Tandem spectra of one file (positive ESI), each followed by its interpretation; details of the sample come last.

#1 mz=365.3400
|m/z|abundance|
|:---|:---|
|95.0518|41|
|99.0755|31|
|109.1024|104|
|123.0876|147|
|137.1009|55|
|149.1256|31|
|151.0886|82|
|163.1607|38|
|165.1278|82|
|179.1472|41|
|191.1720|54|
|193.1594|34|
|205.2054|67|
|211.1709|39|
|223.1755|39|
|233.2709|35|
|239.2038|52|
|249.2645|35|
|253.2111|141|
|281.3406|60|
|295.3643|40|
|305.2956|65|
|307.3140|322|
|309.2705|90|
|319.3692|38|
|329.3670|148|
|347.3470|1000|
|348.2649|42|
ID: Tentative composition C24H45O2+. This scan alone may not settle the call. Some main peaks are unassigned, so the spectrum may be mixed. RT 1705 s.

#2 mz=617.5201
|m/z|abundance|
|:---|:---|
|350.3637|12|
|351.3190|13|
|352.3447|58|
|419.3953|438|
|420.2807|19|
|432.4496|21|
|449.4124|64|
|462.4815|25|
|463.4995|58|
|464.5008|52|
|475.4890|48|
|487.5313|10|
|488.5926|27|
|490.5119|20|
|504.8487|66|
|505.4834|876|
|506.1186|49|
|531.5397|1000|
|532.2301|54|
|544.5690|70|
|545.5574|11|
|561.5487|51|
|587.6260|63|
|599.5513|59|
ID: Reads as inorganic or metal-containing ion. This scan alone may not settle the call. RT 1693 s.

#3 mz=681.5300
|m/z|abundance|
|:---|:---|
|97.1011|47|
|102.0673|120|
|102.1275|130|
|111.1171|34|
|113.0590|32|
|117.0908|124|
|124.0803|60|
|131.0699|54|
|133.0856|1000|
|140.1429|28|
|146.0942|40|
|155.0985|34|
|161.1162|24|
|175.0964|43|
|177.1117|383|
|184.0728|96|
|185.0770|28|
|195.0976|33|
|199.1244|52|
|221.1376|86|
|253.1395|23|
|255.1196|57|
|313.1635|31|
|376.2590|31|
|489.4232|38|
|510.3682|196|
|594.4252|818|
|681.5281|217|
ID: Low-mass fragments fit 102.1275 C6H16N+. Ranked ion formulas (unconfirmed): C39H74N2O5P+, score 0.10. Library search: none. RT 1702 s.

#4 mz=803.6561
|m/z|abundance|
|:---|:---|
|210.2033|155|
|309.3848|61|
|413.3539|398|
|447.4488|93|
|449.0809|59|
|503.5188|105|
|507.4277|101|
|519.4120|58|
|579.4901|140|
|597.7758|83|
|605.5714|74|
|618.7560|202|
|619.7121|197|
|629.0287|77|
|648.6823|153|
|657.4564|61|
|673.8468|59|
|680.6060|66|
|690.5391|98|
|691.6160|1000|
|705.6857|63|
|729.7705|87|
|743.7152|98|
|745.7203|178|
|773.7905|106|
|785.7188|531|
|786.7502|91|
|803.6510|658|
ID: Tentative composition C44H92NaO10+. This ion alone may not settle the call. RT 1679 s.

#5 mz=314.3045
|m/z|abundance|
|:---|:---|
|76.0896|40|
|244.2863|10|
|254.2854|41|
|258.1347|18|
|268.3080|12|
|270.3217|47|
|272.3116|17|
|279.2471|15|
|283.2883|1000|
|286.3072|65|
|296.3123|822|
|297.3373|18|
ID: Tentative composition C19H40NO2+. RT 1684 s.

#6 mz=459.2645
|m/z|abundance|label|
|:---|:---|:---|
|291.0774|32||
|309.2782|112||
|347.1398|243|C19H24O4P+ (C8H16 lost)|
|403.2022|1000|C23H32O4P+ (C4H8 lost)|
|459.2641|79|C27H40O4P+ (precursor)|
ID: Tentative composition C27H40O4P+. RT 1683 s.

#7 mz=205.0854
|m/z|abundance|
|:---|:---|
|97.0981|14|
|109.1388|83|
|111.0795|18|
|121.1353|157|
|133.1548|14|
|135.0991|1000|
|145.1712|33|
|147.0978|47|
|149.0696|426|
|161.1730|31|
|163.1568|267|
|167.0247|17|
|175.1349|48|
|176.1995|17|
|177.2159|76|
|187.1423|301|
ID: The ion is C12H13O3+. This scan alone may not settle the call. Some main peaks are unassigned, so the spectrum may be mixed. RT 1711 s.

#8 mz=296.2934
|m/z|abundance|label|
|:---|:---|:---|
|95.0854|17|C7H11+|
|97.1011|182|C7H13+ (C12H25NO lost)|
|100.0754|5||
|109.1011|11|C8H13+ (C11H25NO lost)|
|111.1167|120|C8H15+ (C11H23NO lost)|
|114.0911|21|C6H12NO+ (C13H26 lost)|
|123.1167|7||
|125.1323|37|C9H17+ (C10H21NO lost)|
|128.1068|39|C7H14NO+ (C12H24 lost)|
|139.1484|6||
|142.1222|46|C8H16NO+ (C11H22 lost)|
|156.1380|51|C9H18NO+ (C10H20 lost)|
|170.1535|48|C10H20NO+ (C9H18 lost)|
|184.1692|56|C11H22NO+ (C8H16 lost)|
|198.1848|49|C12H24NO+ (C7H14 lost)|
|212.2005|53|C13H26NO+ (C6H12 lost)|
|226.2160|49|C14H28NO+ (C5H10 lost)|
|240.2315|40|C15H30NO+ (C4H8 lost)|
|247.2422|7||
|254.2469|19|C16H32NO+ (C3H6 lost)|
|265.2501|5||
|278.2832|10|C19H36N+ (H2O lost)|
|296.2944|1000|C19H38NO+ (precursor)|
ID: C19H38NO+; most likely C19H37NO as [M+H]+. No structure assigned. RT 1691 s.

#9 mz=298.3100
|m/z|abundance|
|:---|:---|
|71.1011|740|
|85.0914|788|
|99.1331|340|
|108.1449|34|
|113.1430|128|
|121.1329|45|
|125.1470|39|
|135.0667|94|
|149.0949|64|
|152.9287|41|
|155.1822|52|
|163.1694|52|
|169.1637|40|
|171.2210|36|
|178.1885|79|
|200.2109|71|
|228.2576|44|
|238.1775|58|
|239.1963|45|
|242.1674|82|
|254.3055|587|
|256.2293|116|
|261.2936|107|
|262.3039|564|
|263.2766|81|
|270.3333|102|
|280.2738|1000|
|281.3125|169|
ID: Tentative composition C19H40NO+. Some main peaks are unassigned, so the spectrum may be mixed. RT 1708 s.

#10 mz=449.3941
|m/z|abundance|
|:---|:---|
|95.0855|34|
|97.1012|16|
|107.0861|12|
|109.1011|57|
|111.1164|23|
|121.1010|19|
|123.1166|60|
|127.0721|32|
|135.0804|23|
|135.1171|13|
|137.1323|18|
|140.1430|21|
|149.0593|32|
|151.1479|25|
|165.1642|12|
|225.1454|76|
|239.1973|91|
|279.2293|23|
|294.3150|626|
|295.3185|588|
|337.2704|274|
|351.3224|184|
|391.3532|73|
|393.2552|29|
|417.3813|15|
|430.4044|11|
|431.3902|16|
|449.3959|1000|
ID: Low-mass fragments fit 123.1166 C9H15+, 109.1011 C8H13+, 95.0855 C7H11+. Formula: undetermined. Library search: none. RT 1679 s.

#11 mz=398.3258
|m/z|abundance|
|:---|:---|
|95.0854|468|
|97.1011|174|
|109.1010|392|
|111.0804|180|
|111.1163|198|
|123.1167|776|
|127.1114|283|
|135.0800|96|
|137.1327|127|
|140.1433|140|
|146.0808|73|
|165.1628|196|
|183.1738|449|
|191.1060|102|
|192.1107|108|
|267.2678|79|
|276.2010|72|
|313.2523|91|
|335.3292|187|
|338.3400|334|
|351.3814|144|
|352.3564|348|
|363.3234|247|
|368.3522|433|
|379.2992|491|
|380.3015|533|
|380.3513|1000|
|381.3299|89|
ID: Low-mass fragments fit 165.1628 C12H21+, 146.0808 C6H12NO3+, 140.1433 C9H18N+, 137.1327 C10H17+, 123.1167 C9H15+, 111.1163 C8H15+, 111.0804 C7H11O+, 109.1010 C8H13+, 97.1011 C7H13+, 95.0854 C7H11+. Formula: undetermined. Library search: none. RT 1673 s.

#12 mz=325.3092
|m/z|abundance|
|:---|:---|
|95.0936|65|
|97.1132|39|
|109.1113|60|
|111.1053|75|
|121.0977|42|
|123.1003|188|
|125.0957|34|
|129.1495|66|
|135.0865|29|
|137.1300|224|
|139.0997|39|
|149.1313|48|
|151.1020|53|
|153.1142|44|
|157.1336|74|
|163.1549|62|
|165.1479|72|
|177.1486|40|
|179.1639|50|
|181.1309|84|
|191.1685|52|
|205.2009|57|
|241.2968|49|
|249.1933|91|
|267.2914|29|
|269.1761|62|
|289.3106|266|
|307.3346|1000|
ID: The ion is C21H41O2+. This scan alone may not settle the call. Some main peaks are unassigned, so the spectrum may be mixed. RT 1671 s.

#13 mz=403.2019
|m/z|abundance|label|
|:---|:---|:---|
|165.2090|17||
|235.2213|10||
|253.2265|19||
|277.3488|23||
|281.3009|21||
|291.0584|44||
|296.3561|21||
|300.3701|103||
|313.3405|16||
|316.3148|19||
|317.2806|39||
|329.2747|14||
|331.3464|11||
|338.4206|26||
|347.1756|1000|C20H28O3P+ (C3H4O lost)|
|348.2880|16||
|357.4265|14||
|361.3118|14||
|367.4066|12||
|385.3950|202||
|386.2897|32||
ID: Tentative composition C23H32O4P+. This scan alone may not settle the call. RT 1688 s.
Ranked candidates for C23H31O4P [M+H]+: Cc1cc2c(c(C(C)(C)C)c1)OP(=O)(O)Oc1c(cc(C)cc1C(C)(C)C)C2, p=0.13; not listed, p=0.87

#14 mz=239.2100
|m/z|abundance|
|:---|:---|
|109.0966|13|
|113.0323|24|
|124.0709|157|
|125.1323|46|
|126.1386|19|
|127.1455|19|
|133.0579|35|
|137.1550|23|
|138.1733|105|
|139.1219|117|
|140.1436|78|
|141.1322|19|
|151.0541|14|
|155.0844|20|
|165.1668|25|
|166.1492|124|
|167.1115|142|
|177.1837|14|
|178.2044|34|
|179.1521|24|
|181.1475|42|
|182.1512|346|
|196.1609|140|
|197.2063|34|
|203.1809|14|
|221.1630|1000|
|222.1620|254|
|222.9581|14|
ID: The ion is C14H27N2O+. This scan alone may not settle the call. Some main peaks are unassigned, so the spectrum may be mixed. RT 1707 s.

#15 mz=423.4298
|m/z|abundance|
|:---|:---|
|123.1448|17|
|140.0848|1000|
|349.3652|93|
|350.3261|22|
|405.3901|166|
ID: Tentative composition C27H55N2O+. This scan alone may not settle the call. Some main peaks are unassigned, so the spectrum may be mixed. RT 1699 s.

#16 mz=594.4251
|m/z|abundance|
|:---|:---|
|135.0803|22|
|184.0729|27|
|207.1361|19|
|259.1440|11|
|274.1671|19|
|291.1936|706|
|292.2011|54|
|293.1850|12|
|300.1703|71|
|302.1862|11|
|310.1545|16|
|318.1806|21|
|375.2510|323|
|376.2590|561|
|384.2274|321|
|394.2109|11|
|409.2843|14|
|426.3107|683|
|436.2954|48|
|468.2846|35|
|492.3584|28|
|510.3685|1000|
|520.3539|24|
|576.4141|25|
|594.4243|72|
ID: Ranked ion formulas (unconfirmed): C34H61NO5P+, score 0.47. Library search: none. RT 1696 s.

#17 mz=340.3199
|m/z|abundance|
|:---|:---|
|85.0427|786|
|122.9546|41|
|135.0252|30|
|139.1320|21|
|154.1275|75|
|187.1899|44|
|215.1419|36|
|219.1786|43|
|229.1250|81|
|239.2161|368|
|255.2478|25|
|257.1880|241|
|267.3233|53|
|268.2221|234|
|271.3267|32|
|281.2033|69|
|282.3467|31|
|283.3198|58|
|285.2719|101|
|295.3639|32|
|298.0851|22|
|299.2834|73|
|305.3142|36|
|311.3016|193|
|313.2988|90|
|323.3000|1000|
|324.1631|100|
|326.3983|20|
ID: Tentative composition C21H42NO2+. This scan alone may not settle the call. Some main peaks are unassigned, so the spectrum may be mixed. RT 1685 s.

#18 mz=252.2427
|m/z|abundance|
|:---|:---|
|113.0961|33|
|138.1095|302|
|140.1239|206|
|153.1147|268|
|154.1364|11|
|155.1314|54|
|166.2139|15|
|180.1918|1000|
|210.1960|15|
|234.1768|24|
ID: The ion is C15H30N3+. This scan alone may not settle the call. Some main peaks are unassigned, so the spectrum may be mixed. RT 1675 s.

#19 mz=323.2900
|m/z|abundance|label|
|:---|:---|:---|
|95.0855|110|C7H11+|
|97.1011|86|C7H13+|
|109.1011|155|C8H13+|
|111.0803|41|C7H11O+|
|111.1168|70|C8H15+|
|113.0596|41|C6H9O2+|
|123.1166|152|C9H15+|
|127.0753|32|C7H11O2+ (C14H28 lost)|
|137.0959|46|C9H13O+ (C12H26O lost)|
|137.1322|108|C10H17+ (C11H22O2 lost)|
|141.0909|29|C8H13O2+ (C13H26 lost)|
|151.1116|37|C10H15O+ (C11H24O lost)|
|151.1479|77|C11H19+ (C10H20O2 lost)|
|155.1064|54|C9H15O2+ (C12H24 lost)|
|165.1635|54|C12H21+ (C9H18O2 lost)|
|169.1223|40|C10H17O2+ (C11H22 lost)|
|179.1432|40|C12H19O+ (C9H20O lost)|
|183.1376|30|C11H19O2+ (C10H20 lost)|
|193.1947|31|C14H25+ (C7H14O2 lost)|
|197.1530|45|C12H21O2+ (C9H18 lost)|
|221.1894|41|C15H25O+ (C6H14O lost)|
|239.1998|30|C15H27O2+ (C6H12 lost)|
|249.2207|34|C17H29O+ (C4H10O lost)|
|265.2520|35|C18H33O+ (C3H6O lost)|
|277.2885|37|C20H37+ (CH2O2 lost)|
|287.2730|33|C21H35+ (2 H2O lost)|
|305.2831|141|C21H37O+ (H2O lost)|
|323.2925|1000|C21H39O2+ (precursor)|
ID: Tentative composition C21H39O2+. RT 1706 s.

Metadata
Organism or sample type: Homo sapiens
Mass spectrometer: LTQ Orbitrap Velos
Method: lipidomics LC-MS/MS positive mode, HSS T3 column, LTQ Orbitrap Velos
Treatment: mock infection
Time: 0 h
Material: primary human airway epithelial cells
Data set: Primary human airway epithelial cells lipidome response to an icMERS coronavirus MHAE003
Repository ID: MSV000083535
